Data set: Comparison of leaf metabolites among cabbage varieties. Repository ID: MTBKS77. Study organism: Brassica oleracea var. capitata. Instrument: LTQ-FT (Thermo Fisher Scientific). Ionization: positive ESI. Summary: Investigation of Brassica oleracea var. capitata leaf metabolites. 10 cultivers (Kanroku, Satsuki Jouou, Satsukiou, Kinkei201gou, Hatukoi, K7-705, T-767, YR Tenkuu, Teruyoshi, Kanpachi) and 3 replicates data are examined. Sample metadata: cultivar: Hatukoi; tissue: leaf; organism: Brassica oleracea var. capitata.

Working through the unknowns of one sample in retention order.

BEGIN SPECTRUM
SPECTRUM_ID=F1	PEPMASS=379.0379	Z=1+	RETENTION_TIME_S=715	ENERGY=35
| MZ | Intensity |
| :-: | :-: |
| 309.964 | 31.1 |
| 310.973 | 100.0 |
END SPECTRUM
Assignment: Likely inorganic or metal-containing ion. Estimated probability 0.65.

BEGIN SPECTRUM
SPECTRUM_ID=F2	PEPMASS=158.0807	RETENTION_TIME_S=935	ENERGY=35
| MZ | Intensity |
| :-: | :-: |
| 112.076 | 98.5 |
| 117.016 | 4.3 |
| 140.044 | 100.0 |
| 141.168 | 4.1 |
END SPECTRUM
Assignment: Tentative composition C7H12NO3+. Some main peaks are unassigned, so the spectrum may be mixed.

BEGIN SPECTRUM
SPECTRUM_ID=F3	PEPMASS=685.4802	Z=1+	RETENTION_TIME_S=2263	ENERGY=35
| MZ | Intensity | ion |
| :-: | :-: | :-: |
| 313.086 | 9.8 |  |
| 317.346 | 20.4 |  |
| 405.151 | 7.9 |  |
| 573.452 | 100.0 | C36H61O5+ |
| 587.451 | 18.8 |  |
| 630.267 | 12.1 |  |
| 639.990 | 5.4 |  |
| 653.163 | 10.7 |  |
| 658.158 | 6.5 |  |
| 667.303 | 19.3 |  |
END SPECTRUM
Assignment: Tentatively the lipid PA 35:3 (C38H69O8P, [M+H]+). A better scan would help confirm this. Estimated probability 0.69.

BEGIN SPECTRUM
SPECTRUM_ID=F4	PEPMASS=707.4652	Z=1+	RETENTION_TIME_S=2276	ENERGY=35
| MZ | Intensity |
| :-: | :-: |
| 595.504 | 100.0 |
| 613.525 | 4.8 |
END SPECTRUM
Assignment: Tentative composition C40H68O8P+. A better scan would help confirm this. Some main peaks are unassigned, so the spectrum may be mixed.

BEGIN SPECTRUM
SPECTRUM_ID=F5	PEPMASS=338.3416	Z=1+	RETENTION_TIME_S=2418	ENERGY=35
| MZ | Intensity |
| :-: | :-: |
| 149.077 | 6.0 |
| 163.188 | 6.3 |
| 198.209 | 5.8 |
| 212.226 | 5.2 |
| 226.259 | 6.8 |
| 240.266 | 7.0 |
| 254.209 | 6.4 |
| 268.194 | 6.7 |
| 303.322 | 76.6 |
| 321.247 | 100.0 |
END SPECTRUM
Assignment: The ion is C22H44NO+. A better scan would help confirm this. Some main peaks are unassigned, so the spectrum may be mixed.

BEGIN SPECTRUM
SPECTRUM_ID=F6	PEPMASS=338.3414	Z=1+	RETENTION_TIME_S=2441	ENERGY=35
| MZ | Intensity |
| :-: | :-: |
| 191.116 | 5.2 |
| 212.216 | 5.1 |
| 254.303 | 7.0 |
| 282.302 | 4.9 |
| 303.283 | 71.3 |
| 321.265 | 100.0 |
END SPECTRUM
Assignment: The ion is C22H44NO+. A better scan would help confirm this. Some main peaks are unassigned, so the spectrum may be mixed.

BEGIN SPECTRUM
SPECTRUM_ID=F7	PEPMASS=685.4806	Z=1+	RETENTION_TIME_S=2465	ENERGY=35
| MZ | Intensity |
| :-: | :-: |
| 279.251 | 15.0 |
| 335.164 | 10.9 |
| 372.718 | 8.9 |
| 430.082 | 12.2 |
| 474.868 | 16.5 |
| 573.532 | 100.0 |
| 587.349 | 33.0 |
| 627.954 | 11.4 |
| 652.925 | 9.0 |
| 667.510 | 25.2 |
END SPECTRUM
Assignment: Tentative composition C38H70O8P+. A better scan would help confirm this. Some main peaks are unassigned, so the spectrum may be mixed.

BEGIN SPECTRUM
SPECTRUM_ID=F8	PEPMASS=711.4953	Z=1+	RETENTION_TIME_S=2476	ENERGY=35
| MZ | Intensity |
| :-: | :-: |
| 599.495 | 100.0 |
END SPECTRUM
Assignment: Tentative composition C40H72O8P+. Estimated probability 0.55.
Chance of each structure for C40H71O8P [M+H]+: CCCCCC=CCC=CCCCCCCCC(=O)OCC(COP(=O)(O)OC)OC(=O)CCCCCCCC=CCC=CCCCCC: 16% | CCC=CCC=CCC=CCCCCCCCC(=O)OC(COC(=O)CCCCCCCC=CCCCCCCCC)COP(=O)(O)OC: 6% | CCC=CCC=CCC=CCCCCCC(=O)OC(COC(=O)CCCCCCCCCC=CCCCCCCCC)COP(=O)(O)OC: 6% | CCC=CCC=CCC=CCCCCCCCCCC(=O)OC(COC(=O)CCCCCCCC=CCCCCCC)COP(=O)(O)OC: 6% | CCCCC=CCCCCCCCC(=O)OCC(COP(=O)(O)OC)OC(=O)CCCCCCCCC=CCC=CCC=CCCCCC: 5% | something else: 61%

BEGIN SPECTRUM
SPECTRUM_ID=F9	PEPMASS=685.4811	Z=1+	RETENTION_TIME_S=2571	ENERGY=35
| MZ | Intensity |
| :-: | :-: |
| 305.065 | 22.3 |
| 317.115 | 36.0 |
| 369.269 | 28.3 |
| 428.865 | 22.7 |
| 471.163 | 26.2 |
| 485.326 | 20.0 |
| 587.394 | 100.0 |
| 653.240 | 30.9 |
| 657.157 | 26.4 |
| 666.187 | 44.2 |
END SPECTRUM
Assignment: Tentative composition C38H70O8P+. A better scan would help confirm this. Some main peaks are unassigned, so the spectrum may be mixed.

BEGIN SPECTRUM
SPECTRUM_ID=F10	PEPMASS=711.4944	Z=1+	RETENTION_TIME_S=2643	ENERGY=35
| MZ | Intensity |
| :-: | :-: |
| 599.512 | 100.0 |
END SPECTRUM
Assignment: Tentative composition C40H72O8P+.

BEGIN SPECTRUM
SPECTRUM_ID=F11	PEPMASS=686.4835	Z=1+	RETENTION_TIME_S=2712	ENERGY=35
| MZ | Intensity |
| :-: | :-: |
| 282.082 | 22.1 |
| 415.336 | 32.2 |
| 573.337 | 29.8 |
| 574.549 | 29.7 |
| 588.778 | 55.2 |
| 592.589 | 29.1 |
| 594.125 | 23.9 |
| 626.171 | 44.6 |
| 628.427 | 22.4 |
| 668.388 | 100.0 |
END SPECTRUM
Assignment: Tentative composition C38H70O8P+. What was isolated is the M+1 isotope of that ion.

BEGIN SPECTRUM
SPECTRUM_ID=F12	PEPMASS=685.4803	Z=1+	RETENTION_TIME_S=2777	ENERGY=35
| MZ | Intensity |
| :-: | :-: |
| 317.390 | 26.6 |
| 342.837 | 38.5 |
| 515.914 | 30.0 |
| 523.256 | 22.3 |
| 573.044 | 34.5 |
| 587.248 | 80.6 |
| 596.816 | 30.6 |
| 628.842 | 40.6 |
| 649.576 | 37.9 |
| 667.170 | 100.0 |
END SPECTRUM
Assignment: Tentative composition C38H70O8P+. A better scan would help confirm this. Some main peaks are unassigned, so the spectrum may be mixed.

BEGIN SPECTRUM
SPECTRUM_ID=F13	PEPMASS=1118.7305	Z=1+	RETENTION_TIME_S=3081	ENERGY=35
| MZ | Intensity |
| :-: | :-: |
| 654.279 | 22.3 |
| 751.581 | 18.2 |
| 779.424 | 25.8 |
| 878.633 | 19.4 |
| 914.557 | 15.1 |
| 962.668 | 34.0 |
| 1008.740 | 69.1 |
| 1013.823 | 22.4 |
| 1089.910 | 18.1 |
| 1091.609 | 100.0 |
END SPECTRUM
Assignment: Tentative composition C60H96N9O11+. This ion alone may not settle the call. Estimated probability 0.86.
